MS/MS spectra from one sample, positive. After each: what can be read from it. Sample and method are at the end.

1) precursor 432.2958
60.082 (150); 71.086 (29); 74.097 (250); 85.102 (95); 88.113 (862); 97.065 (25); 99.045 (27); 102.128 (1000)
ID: Tentative composition C22H42NO7+. Eluted at 903 s. CE 30.
Peak assignments: 85.102 C6H13+

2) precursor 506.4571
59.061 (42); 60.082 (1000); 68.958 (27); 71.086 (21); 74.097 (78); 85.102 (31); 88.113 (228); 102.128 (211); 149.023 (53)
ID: Tentative composition C32H60NO3+. The spectrum may be mixed. Eluted at 906 s. CE 30.
Peak assignments: 102.128 C6H16N+; 88.113 C5H14N+; 74.097 C4H12N+; 60.082 C3H10N+

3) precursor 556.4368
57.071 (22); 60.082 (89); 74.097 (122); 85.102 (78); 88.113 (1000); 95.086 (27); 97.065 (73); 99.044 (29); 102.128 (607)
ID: Fragments with one fitting formula: 102.128 C6H16N+, 97.065 C6H9O+, 88.113 C5H14N+, 85.102 C6H13+, 74.097 C4H12N+, 60.082 C3H10N+. No confident formula. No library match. Eluted at 893 s. CE 30.

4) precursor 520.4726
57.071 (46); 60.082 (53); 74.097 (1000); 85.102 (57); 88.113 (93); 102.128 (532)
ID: Tentative composition C33H62NO3+. The spectrum may be mixed. Eluted at 907 s. CE 30.
Peak assignments: 85.102 C6H13+; 57.071 C4H9+

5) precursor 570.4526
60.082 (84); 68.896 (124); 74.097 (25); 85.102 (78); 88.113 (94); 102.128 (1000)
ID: Fragments with one fitting formula: 102.128 C6H16N+, 88.113 C5H14N+, 85.102 C6H13+, 60.082 C3H10N+. No confident formula. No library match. Eluted at 893 s. CE 30.

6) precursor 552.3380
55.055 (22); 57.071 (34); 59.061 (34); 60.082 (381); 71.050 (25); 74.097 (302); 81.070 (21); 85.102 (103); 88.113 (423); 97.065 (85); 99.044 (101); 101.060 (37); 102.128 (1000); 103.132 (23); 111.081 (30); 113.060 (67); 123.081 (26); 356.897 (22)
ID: Fragments with one fitting formula: 113.060 C6H9O2+, 102.128 C6H16N+, 99.044 C5H7O2+, 97.065 C6H9O+, 88.113 C5H14N+, 85.102 C6H13+, 74.097 C4H12N+. No confident formula. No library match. Eluted at 896 s. CE 30.

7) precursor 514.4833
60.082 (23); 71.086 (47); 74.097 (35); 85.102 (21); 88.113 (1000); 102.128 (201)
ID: Tentative composition C31H64NO4+. The call may need more than this one scan. Eluted at 900 s. CE 30.
Peak assignments: 71.086 C5H11+

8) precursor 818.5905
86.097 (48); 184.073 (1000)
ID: Tentatively the lipid PC 36:2;O2 (C44H84NO10P, [M+H]+). Eluted at 891 s. CE 30.
Peak assignments: 184.073 C5H15NO4P+; 86.097 C5H12N+

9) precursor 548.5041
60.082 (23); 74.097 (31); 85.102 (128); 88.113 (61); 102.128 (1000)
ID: Formula candidates: C35H66NO3+ 0.90. Top candidate: [M+H]+ of C35H65NO3. Assuming C35H66NO3+: fragment formulas: 102.128 C6H16N+, 88.113 C5H14N+, 85.102 C6H13+. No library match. The spectrum may be mixed. Eluted at 903 s. CE 30.

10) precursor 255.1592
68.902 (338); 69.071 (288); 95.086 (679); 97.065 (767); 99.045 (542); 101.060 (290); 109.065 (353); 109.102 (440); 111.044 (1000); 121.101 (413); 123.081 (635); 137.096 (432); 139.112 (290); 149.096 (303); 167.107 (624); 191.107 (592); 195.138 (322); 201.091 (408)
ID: Ion C14H23O4+, likely [M+H]+ of C14H22O4; structure open. Eluted at 896 s. CE 30.
Peak assignments: 195.138 C12H19O2+ (C2H4O2 lost); 191.107 C12H15O2+ (C2H8O2 lost); 167.107 C10H15O2+ (C4H8O2 lost); 149.096 C10H13O+; 139.112 C9H15O+; 137.096 C9H13O+; 123.081 C8H11O+; 121.101 C9H13+; 111.044 C6H7O2+; 109.102 C8H13+; 109.065 C7H9O+; 101.060 C5H9O2+; 99.045 C5H7O2+; 97.065 C6H9O+; 95.086 C7H11+; 69.071 C5H9+

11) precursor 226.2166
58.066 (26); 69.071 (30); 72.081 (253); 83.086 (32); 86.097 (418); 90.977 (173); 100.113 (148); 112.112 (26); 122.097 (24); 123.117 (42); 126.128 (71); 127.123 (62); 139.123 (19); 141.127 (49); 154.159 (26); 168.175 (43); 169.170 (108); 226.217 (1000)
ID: Ion C14H28NO+, likely [M+H]+ of C14H27NO; structure open. Eluted at 901 s. CE 30.
Peak assignments: 226.217 precursor; 168.175 C11H22N+ (C3H6O lost); 154.159 C10H20N+ (C4H8O lost); 141.127 C9H17O+ (C5H11N lost); 126.128 C8H16N+; 123.117 C9H15+; 122.097 C8H12N+; 112.112 C7H14N+; 100.113 C6H14N+; 86.097 C5H12N+; 83.086 C6H11+; 72.081 C4H10N+; 69.071 C5H9+; 58.066 C3H8N+

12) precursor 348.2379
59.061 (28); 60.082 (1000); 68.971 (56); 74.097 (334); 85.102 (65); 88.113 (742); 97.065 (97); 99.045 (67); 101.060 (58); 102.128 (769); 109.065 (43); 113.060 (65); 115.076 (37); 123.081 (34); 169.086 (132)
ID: Tentative composition C17H34NO6+. Eluted at 900 s. CE 30.
Peak assignments: 169.086 C9H13O3+; 113.060 C6H9O2+; 109.065 C7H9O+; 101.060 C5H9O2+; 99.045 C5H7O2+; 97.065 C6H9O+; 85.102 C6H13+

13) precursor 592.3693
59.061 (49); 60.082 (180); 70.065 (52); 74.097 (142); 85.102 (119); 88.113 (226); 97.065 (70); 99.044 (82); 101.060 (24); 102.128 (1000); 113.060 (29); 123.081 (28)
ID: Formula candidates: C29H54NO11+ 0.76. Assuming C29H54NO11+: peaks explained: 99.044 C5H7O2+, 97.065 C6H9O+, 85.102 C6H13+. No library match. Eluted at 896 s. CE 30.

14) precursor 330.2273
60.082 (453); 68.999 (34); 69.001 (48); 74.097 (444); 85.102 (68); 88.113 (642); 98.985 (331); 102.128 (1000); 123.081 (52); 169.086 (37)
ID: Tentative composition C17H32NO5+. Another ion of the same compound would help confirm this. Eluted at 900 s. CE 30.
Peak assignments: 123.081 C8H11O+; 102.128 C6H16N+; 88.113 C5H14N+; 85.102 C6H13+; 74.097 C4H12N+; 60.082 C3H10N+

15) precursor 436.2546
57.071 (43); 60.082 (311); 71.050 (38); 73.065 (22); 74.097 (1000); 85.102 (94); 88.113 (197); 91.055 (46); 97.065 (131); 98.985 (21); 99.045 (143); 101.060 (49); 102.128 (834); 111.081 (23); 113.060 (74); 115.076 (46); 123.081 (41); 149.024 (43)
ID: Tentative composition C20H38NO9+. The call may need more than this one scan. The spectrum may be mixed. Eluted at 904 s. CE 30.
Peak assignments: 149.024 C8H5O3+; 123.081 C8H11O+; 115.076 C6H11O2+; 113.060 C6H9O2+; 101.060 C5H9O2+; 99.045 C5H7O2+; 97.065 C6H9O+; 91.055 C7H7+; 85.102 C6H13+; 57.071 C4H9+

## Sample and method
Source: Homo sapiens
Acquired on: Thermo Q Exactive Orbitrap
This injection: strain: MiaPaCa-2; material: pancreatic cancer cells; extract: methanol/MTBE/water lipid extraction (upper MTBE phase); chromatography: Reversed phase; Cadenza CD-C18 HPLC column (3.0 μm) 2.0 mm i.d. x 150 mm length (Imtakt, CD025)
Project: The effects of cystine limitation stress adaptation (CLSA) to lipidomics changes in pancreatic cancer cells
